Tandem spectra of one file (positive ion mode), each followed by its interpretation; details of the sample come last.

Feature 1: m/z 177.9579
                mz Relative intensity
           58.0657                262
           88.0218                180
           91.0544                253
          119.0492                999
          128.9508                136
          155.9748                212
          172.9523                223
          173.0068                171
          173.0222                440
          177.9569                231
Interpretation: Reads as inorganic or metal-containing ion. This scan alone may not settle the call. (p = 0.78). Observed at 0.4 min.

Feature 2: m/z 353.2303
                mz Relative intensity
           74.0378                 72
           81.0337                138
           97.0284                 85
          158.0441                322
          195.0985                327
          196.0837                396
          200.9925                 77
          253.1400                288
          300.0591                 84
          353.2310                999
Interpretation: No annotation. Observed at 0.4 min.

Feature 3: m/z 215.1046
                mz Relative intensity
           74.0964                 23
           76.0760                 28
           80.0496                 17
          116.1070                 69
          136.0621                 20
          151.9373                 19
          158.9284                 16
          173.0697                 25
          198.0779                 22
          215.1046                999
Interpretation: Neutral losses: NH3 to 198.0779. Observed at 0.5 min.

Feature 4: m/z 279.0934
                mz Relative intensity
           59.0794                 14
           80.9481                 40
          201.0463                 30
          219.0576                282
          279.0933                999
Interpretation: Best ion formula, uncertain: C18H16OP+. Observed at 4.8 min.

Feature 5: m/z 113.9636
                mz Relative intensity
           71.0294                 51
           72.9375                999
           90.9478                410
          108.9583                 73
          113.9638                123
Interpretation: Probably not a sample metabolite as such: iron adduct ion, FeC2H4NO+. (p = 0.97). Observed at 5.4 min.

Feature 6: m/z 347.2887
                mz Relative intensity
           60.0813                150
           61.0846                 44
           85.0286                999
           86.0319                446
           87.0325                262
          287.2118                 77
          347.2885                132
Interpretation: Unassigned. Observed at 5.4 min.

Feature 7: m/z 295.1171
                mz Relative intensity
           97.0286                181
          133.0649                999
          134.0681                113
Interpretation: Formula candidates: C15H19O6+ (69% of fragment height). Neutral losses: C6H10O5 to 133.0649. Observed at 5.6 min.

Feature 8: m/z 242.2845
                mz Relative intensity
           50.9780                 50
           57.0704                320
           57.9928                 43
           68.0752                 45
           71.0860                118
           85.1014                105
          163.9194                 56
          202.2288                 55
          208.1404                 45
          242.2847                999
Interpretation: The ion is C16H36N+. Likely class: Organonitrogen compounds. This scan alone may not settle the call. (p = 0.98). Observed at 6.6 min.
Assigned peaks: 57.0704 = C4H9+; 71.0860 = C5H11+; 85.1014 = C6H13+; 242.2847 = precursor

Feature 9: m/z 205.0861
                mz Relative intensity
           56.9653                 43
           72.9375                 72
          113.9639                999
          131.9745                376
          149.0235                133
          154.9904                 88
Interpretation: Best ion formula, uncertain: C12H13O3+. The call may need more than this one scan. Some main peaks are unassigned, so the spectrum may be mixed. Observed at 6.8 min.

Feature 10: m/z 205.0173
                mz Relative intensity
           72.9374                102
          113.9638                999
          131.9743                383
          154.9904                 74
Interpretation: Reads as inorganic or metal-containing ion. (p = 0.80). Observed at 8.2 min.

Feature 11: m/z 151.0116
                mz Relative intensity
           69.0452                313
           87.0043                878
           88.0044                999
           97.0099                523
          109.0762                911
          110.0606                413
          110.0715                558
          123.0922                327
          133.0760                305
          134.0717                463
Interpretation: Not annotated. Observed at 8.3 min.

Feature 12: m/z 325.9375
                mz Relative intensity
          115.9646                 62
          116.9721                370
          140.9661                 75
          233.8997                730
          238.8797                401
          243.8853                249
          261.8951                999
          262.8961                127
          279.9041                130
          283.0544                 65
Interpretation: Reads as inorganic or metal-containing ion. (p = 0.80). Observed at 9.8 min.

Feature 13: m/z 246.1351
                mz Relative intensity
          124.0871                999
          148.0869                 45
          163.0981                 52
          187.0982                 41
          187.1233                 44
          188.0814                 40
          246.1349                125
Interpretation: Best ion formula, uncertain: C12H16N5O+. (p = 0.66). Observed at 11.8 min.
Assigned peaks: 124.0871 = C6H10N3+; 148.0869 = C8H10N3+; 163.0981 = C8H11N4+; 187.0982 = C10H11N4+; 188.0814 = C10H10N3O+; 246.1349 = precursor

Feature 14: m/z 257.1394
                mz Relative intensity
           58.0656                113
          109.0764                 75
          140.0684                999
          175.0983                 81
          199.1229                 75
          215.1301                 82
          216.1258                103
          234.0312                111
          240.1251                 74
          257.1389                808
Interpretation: No confident match or formula. Observed at 11.8 min.

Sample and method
Instrument: Q Exactive
Sample metadata: method: C18 reversed-phase UHPLC, Q Exactive, LC-MS/MS; run type: standard; material: Sigma chemical standard mixture
Study: ONR - Primary - Standards
